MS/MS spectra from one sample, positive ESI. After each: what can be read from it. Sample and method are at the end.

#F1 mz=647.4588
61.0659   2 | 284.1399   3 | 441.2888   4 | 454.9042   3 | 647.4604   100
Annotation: Ion formula probably C42H64O3P+. This scan alone may not settle the call.

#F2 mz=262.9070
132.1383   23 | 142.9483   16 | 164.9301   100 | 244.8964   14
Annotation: Reads as inorganic or metal-containing ion. Estimated probability 0.80.

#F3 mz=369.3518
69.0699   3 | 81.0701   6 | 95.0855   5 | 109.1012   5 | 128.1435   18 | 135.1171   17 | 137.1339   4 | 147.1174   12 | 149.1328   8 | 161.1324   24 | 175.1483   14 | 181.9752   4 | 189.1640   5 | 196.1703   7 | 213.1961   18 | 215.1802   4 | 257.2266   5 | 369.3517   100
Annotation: Tentatively Cholesterol, CC(C)CCCC(C)C1CCC2C3CC=C4CC(O)CCC4(C)C3CCC12C or a related isomer (C27H46O, [M+H-H2O]+). Estimated probability 0.63.
Possible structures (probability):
- 0.24 Cholesterol, CC(C)CCCC(C)C1CCC2C3CC=C4CC(O)CCC4(C)C3CCC12C as [M+H-H2O]+
- 0.07 5-beta-cholestan-3-beta,6-beta-diol, CC(C)CCCC(C)C1CCC2C3CC(O)C4CC(O)CCC4(C)C3CCC12C as [M+H-2H2O]+
- 0.05 5alpha-Hydroxycholesterol, CC(C)CCCC(C)C1CCC2C3CCC4(O)CC(O)CCC4(C)C3CCC12C as [M+H-2H2O]+
- 0.04 CCCCCCC(C)C1CCC2C3CC=C4CC(O)CCC4(C)C3CCC12C as [M+H-H2O]+
- 0.04 5beta-cholestane-3alpha,7alpha-diol, CC(C)CCCC(C)C1CCC2C3C(O)CC4CC(O)CCC4(C)C3CCC12C as [M+H-2H2O]+
- 0.56 something else
Annotated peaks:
- 69.0699: C5H9+
- 81.0701: C6H9+
- 95.0855: C7H11+
- 109.1012: C8H13+
- 135.1171: C10H15+
- 147.1174: C11H15+
- 149.1328: C11H17+
- 161.1324: C12H17+
- 175.1483: C13H19+
- 189.1640: C14H21+
- 215.1802: C16H23+
- 257.2266: C19H29+
- 369.3517: C27H45+ (precursor)

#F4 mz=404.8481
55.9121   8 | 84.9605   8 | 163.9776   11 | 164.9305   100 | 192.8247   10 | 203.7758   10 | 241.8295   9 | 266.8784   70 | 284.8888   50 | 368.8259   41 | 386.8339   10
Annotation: Reads as inorganic or metal-containing ion. Estimated probability 0.80.

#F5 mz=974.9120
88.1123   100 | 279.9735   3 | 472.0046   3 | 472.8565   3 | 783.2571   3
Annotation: Ion formula probably C62H120NO6+. Class: Glycerolipids. Estimated probability 0.88.

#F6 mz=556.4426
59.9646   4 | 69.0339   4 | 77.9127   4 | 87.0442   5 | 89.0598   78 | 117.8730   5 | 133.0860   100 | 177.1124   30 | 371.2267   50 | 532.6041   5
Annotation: Likely Octaethylene glycol monododecyl ether, CCCCCCCCCCCCOCCOCCOCCOCCOCCOCCOCCOCCO or a close isomer (C28H58O9, [M+NH4]+). Class: Organooxygen compounds. Estimated probability 0.75.
Possible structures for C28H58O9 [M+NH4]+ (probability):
- 0.75 Octaethylene glycol monododecyl ether, CCCCCCCCCCCCOCCOCCOCCOCCOCCOCCOCCOCCO
- 0.25 something else
Annotated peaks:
- 87.0442: C4H7O2+
- 89.0598: C4H9O2+
- 133.0860: C6H13O3+
- 177.1124: C8H17O4+
- 371.2267: C16H35O9+

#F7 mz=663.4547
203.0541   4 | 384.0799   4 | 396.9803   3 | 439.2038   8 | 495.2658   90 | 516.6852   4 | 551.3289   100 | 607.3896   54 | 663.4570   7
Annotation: Likely Tris(2,4-di-tert-butylphenyl)phosphate, CC(C)(C)c1ccc(OP(=O)(Oc2ccc(C(C)(C)C)cc2C(C)(C)C)Oc2ccc(C(C)(C)C)cc2C(C)(C)C)c(C(C)(C)C)c1 (C42H63O4P, [M+H]+). Class: Organic phosphoric acids and derivatives. Estimated probability 0.80.
Possible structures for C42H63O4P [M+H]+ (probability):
- 0.80 Tris(2,4-di-tert-butylphenyl)phosphate, CC(C)(C)c1ccc(OP(=O)(Oc2ccc(C(C)(C)C)cc2C(C)(C)C)Oc2ccc(C(C)(C)C)cc2C(C)(C)C)c(C(C)(C)C)c1
- 0.04 tris(3,5-ditert-butylphenyl) phosphate, CC(C)(C)c1cc(OP(=O)(Oc2cc(C(C)(C)C)cc(C(C)(C)C)c2)Oc2cc(C(C)(C)C)cc(C(C)(C)C)c2)cc(C(C)(C)C)c1
- 0.16 something else
Annotated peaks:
- 439.2038: C26H32O4P+
- 495.2658: C30H40O4P+
- 551.3289: C34H48O4P+
- 607.3896: C38H56O4P+ (loss of C4H8)
- 663.4570: C42H64O4P+ (precursor)

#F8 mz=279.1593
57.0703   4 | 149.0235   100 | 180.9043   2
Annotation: C16H23O4+; most likely C16H22O4 as [M+H]+. No structure assigned. Estimated probability 0.77.
Possible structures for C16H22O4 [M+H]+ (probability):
- 0.47 Dibutyl phthalate, CCCCOC(=O)c1ccccc1C(=O)OCCCC
- 0.10 Octyl hydrogen phthalate, CCCCCCCCOC(=O)c1ccccc1C(=O)O
- 0.07 Diisobutyl phthalate, CC(C)COC(=O)c1ccccc1C(=O)OCC(C)C
- 0.05 Butyl isobutyl phthalate, CCCCOC(=O)c1ccccc1C(=O)OCC(C)C
- 0.31 something else
Annotated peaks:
- 57.0703: C4H9+
- 149.0235: C8H5O3+

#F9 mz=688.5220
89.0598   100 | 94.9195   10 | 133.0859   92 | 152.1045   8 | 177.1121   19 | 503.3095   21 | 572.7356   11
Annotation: C34H74NO12+; most likely C34H70O12 as [M+NH4]+. No structure assigned. Estimated probability 0.87.
Possible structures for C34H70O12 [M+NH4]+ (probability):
- 0.36 CCCCCCCCCCCCOCCOCCOCCOCCOCCOCCOCCOCCOCCOCCOCCO
- 0.04 CCCCCCCCCCC(C)OCCOCCOCCOCCOCCOCCOCCOCCOCCOCCOCCO (in silico)
- 0.60 something else
Annotated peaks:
- 89.0598: C4H9O2+
- 133.0859: C6H13O3+
- 177.1121: C8H17O4+

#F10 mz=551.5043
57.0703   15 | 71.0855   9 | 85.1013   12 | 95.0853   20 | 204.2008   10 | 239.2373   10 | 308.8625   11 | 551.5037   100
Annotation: Ion formula probably C35H67O4+.
Annotated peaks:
- 57.0703: C4H9+
- 71.0855: C5H11+
- 85.1013: C6H13+
- 95.0853: C7H11+
- 239.2373: C16H31O+
- 551.5037: C35H67O4+ (precursor)

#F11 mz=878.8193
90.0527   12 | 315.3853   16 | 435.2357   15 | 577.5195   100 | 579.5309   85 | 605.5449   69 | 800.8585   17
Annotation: Ion formula C55H108NO6+; adduct and structure open. This scan alone may not settle the call.

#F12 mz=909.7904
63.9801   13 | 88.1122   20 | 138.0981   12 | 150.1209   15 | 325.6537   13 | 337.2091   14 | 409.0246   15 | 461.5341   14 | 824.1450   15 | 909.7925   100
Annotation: Ion formula C57H106NaO6+; adduct and structure open. This scan alone may not settle the call.

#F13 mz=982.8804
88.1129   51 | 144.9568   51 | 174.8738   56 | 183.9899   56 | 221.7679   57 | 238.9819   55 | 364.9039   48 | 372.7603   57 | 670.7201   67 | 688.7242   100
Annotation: Ion formula probably C63H116NO6+. Some main peaks are unassigned, so the spectrum may be mixed.

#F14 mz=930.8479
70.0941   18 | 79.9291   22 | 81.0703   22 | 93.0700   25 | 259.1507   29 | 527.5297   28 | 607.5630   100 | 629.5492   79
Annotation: Ion formula probably C59H112NO6+.

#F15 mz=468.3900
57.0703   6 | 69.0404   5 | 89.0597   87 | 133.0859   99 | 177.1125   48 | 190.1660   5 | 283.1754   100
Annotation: C24H54NO7+; most likely C24H50O7 as [M+NH4]+. No structure assigned. Estimated probability 0.89.
Possible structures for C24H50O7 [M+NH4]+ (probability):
- 0.15 Hexaethylene glycol monododecyl ether, CCCCCCCCCCCCOCCOCCOCCOCCOCCOCCO
- 0.05 CCCCCCCCCCC(C)OCCOCCOCCOCCOCCOCCO (in silico)
- 0.04 CCCCCCCC(CCCC)OCCOCCOCCOCCOCCOCCO
- 0.76 something else
Annotated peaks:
- 57.0703: C4H9+
- 283.1754: C12H27O7+

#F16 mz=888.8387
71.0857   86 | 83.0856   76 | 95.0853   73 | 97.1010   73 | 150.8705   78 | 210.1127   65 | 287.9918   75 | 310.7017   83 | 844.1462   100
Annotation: Ion formula probably C57H110NO5+. Estimated probability 0.72.
Annotated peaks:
- 71.0857: C5H11+
- 83.0856: C6H11+
- 95.0853: C7H11+
- 97.1010: C7H13+
- 210.1127: C11H16NO3+

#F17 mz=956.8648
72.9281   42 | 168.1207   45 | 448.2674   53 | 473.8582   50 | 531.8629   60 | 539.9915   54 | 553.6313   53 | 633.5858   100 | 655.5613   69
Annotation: Ion formula probably C61H114NO6+.

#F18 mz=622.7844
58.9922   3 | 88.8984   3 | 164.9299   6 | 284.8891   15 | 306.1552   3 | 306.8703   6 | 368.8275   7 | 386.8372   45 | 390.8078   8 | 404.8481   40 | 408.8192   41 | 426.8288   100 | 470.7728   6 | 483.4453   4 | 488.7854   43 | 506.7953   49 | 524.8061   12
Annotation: Reads as inorganic or metal-containing ion. Estimated probability 0.80.

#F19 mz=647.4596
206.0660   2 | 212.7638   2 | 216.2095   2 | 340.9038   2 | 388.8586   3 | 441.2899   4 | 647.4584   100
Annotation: Ion formula probably C42H64O3P+.

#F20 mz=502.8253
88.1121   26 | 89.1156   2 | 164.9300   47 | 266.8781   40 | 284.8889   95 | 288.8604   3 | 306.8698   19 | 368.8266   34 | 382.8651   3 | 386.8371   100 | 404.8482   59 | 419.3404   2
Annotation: Reads as inorganic or metal-containing ion. Estimated probability 0.80.

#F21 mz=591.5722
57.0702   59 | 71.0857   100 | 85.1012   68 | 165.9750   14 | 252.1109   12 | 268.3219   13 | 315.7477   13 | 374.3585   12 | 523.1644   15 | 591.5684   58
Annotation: Ranked ion formulas (unconfirmed): C39H75O3+ (score 0.60, explains 54%). If right, neutral C39H74O3, [M+H]+. Under C39H75O3+: assigned ions: 85.1012 C6H13+, 71.0857 C5H11+, 57.0702 C4H9+.

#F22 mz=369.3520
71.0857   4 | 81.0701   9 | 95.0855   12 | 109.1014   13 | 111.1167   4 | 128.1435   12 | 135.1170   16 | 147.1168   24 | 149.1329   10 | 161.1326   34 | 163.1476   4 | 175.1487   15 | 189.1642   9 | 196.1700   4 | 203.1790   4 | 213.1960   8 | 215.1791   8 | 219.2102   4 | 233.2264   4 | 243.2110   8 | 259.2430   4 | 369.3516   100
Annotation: Tentatively Cholesterol, CC(C)CCCC(C)C1CCC2C3CC=C4CC(O)CCC4(C)C3CCC12C (C27H46O, [M+H-H2O]+). Estimated probability 0.59.
Possible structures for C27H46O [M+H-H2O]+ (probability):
- 0.59 Cholesterol, CC(C)CCCC(C)C1CCC2C3CC=C4CC(O)CCC4(C)C3CCC12C
- 0.41 something else
Annotated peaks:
- 71.0857: C5H11+
- 81.0701: C6H9+
- 95.0855: C7H11+
- 109.1014: C8H13+
- 111.1167: C8H15+
- 135.1170: C10H15+
- 147.1168: C11H15+
- 149.1329: C11H17+
- 161.1326: C12H17+
- 163.1476: C12H19+
- 175.1487: C13H19+
- 189.1642: C14H21+
- 203.1790: C15H23+
- 215.1791: C16H23+
- 219.2102: C16H27+
- 233.2264: C17H29+
- 243.2110: C18H27+
- 259.2430: C19H31+
- 369.3516: C27H45+ (precursor)

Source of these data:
Sample origin: Homo sapiens
MS platform: Thermo Q Exactive Orbitrap
Preparation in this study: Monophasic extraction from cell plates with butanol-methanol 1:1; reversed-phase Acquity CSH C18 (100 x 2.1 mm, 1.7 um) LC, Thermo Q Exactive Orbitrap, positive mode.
Strain: 22Rv1
Extract: butanol-methanol 1:1
Material: prostate cancer cells
Genotype: THEM6 knockout 2 (CRISPR)
This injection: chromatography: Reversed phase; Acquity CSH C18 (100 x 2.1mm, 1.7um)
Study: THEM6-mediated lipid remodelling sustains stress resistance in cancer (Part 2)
